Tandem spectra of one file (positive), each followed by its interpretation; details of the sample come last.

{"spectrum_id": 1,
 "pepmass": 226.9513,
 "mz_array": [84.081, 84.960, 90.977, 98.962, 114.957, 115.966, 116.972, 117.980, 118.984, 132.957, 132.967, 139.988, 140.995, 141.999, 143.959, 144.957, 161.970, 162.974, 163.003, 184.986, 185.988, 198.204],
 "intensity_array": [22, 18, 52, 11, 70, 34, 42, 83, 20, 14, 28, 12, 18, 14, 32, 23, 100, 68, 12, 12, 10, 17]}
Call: Reads as inorganic or metal-containing ion. It comes off at 784 s.

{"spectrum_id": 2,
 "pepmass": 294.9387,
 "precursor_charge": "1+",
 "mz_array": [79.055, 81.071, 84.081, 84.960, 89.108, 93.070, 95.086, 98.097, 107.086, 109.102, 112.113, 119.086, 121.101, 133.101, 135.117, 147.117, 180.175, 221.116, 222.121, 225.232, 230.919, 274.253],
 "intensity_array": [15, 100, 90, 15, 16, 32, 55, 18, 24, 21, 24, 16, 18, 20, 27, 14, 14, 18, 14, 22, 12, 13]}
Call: Reads as inorganic or metal-containing ion. This scan alone may not settle the call. It comes off at 784 s.

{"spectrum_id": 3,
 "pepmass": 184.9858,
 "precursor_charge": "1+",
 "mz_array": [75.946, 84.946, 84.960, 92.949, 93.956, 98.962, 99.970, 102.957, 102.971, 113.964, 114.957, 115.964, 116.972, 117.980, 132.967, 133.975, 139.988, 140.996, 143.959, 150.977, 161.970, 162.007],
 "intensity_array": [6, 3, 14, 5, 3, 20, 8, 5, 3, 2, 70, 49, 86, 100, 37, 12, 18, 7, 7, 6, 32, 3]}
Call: Reads as inorganic or metal-containing ion. It comes off at 784 s.

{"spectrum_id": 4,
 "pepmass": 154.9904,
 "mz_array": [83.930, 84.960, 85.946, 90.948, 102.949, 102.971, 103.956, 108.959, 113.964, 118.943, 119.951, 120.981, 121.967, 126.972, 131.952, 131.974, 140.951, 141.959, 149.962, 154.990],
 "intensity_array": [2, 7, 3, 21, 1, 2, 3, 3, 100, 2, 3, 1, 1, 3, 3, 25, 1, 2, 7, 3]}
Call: Reads as inorganic or metal-containing ion. It comes off at 785 s.

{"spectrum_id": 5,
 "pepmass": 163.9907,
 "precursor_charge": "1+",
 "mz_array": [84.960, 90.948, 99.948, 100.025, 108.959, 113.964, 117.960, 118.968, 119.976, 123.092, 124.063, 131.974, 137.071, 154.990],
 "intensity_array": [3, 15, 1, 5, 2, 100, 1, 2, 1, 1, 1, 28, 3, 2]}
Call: Reads as inorganic or metal-containing ion. It comes off at 785 s.

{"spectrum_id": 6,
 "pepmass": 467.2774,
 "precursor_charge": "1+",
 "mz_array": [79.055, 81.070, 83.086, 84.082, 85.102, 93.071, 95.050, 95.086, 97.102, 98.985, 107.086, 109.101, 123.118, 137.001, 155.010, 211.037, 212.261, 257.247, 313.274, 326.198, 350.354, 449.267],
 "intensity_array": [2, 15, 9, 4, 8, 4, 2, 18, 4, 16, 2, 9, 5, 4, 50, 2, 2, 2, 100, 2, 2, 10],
 "ion": ["", "C6H9+", "C6H11+", "", "C6H13+", "C7H9+", "", "C7H11+", "", "H4O4P+", "", "C8H13+", "C9H15+", "C3H6O4P+", "C3H8O5P+", "", "", "", "C19H37O3+ (C3H7O5P lost)", "", "", "C22H42O7P+ (H2O lost)"]}
Call: Ion formula probably C22H44O8P+. It comes off at 786 s.

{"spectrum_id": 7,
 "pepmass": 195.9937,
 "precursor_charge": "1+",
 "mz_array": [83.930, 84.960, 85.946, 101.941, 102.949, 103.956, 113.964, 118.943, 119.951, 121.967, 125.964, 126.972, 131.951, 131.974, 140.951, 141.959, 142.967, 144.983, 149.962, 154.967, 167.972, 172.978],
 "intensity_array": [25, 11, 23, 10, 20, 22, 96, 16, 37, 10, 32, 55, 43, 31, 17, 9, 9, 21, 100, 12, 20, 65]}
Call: Reads as inorganic or metal-containing ion. It comes off at 786 s.

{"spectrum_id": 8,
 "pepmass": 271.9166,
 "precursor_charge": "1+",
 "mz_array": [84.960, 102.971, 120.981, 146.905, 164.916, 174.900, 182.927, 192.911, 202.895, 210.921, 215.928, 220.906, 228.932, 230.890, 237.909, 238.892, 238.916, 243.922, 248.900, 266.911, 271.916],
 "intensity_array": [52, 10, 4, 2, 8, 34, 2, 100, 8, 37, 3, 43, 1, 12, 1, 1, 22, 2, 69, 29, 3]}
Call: Reads as inorganic or metal-containing ion. It comes off at 787 s.

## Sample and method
Source given for the study: environmental samples
Instrument: Q Exactive
Preparation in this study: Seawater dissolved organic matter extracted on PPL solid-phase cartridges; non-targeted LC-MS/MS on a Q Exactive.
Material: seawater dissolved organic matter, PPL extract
Extract: PPL solid-phase extraction
Setting: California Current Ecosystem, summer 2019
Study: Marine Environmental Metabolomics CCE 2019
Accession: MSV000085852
